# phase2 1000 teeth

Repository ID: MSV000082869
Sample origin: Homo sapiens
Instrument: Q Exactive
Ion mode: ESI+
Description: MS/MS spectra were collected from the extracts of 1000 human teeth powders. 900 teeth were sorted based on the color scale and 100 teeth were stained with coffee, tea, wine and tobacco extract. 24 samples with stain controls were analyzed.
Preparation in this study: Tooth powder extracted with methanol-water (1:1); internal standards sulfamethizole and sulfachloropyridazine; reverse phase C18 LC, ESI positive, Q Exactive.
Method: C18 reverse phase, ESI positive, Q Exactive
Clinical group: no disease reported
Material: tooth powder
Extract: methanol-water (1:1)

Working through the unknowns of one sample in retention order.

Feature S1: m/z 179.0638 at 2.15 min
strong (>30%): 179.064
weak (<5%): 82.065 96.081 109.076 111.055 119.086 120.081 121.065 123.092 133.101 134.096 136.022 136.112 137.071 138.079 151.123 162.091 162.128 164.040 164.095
[M+H]+ of C9H10N2S; best candidate, uncertain: N,N-dimethyl-1,3-benzothiazol-2-amine, CN(C)c1nc2ccccc2s1.

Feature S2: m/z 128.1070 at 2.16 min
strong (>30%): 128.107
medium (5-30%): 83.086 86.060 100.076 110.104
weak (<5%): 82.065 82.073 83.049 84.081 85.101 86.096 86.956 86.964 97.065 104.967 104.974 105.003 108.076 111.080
Likely formula C7H13NO ([M+H]+, ion C7H14NO+).
Assigned peaks: 82.065 C5H8N+ | 83.049 C5H7O+ | 83.086 C6H11+ | 84.081 C5H10N+ | 85.101 C6H13+ | 86.060 C4H8NO+ | 86.096 C5H12N+ | 97.065 C6H9O+ | 100.076 C5H10NO+ | 111.080 C7H11O+ | 128.107 precursor

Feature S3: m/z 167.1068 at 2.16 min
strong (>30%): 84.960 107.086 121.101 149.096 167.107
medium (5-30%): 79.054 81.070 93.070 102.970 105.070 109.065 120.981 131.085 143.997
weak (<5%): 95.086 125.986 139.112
The ion is C10H15O2+. Possibly formed in the source.
Assigned peaks: 79.054 C6H7+ | 81.070 C6H9+ | 93.070 C7H9+ | 105.070 C8H9+ | 107.086 C8H11+ | 109.065 C7H9O+ | 121.101 C9H13+ | 131.085 C10H11+ | 139.112 C9H15O+ | 149.096 C10H13O+ | 167.107 precursor

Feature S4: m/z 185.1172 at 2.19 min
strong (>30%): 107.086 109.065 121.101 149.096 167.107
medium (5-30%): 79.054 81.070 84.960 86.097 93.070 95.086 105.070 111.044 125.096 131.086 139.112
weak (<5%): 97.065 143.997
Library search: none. Formula: undetermined. Losses from the precursor: H2O to 167.107, 2 H2O to 149.096, CH2O2 to 139.112, CH2O2 + H2O to 121.101. By mass alone: 139.112 C9H15O+, 125.096 C8H13O+, 121.101 C9H13+, 111.044 C6H7O2+, 109.065 C7H9O+, 107.086 C8H11+, 95.086 C7H11+, 93.070 C7H9+, 81.070 C6H9+, 79.054 C6H7+.

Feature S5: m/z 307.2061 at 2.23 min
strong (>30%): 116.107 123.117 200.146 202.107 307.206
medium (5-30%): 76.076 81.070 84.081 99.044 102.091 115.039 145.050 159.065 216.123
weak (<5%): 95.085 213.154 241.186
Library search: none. Formula: undetermined. By mass alone: 123.117 C9H15+, 116.107 C6H14NO+, 102.091 C5H12NO+, 99.044 C5H7O2+, 84.081 C5H10N+, 81.070 C6H9+, 76.076 C3H10NO+.

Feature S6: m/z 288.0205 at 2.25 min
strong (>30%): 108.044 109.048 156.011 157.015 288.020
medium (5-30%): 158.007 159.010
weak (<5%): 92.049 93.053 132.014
Likely Cc1onc(NS(=O)(=O)c2ccc(N)cc2)c1Cl (C10H10ClN3O3S, [M+H]+).
Chance of each structure for C10H10ClN3O3S [M+H]+: Cc1onc(NS(=O)(=O)c2ccc(N)cc2)c1Cl 73% | not listed 27%
Assigned peaks: 92.049 C6H6N+ (piece *c1ccc(N)cc1) | 108.044 C6H6NO+ | 156.011 C6H6NO2S+ (piece *S(=O)(=O)c1ccc(N)cc1) | 159.010 C6H7O3S+ | 288.020 precursor

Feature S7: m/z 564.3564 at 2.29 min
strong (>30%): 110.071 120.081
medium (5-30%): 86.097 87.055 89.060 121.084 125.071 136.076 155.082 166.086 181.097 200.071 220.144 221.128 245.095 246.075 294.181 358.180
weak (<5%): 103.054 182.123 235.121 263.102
Tentative composition C24H54NO13+. This scan alone may not settle the call.
Assigned peaks: 89.060 C4H9O2+ | 103.054 C8H7+ | 166.086 C9H12NO2+ | 200.071 C12H10NO2+ | 246.075 C13H12NO4+

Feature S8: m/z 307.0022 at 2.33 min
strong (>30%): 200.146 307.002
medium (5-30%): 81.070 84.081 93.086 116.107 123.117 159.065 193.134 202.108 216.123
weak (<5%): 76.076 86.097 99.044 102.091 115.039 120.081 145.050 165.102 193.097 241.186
The ion is C10H9ClN4NaO2S+. This ion alone may not settle the call. Some main peaks are unassigned, so the spectrum may be mixed.
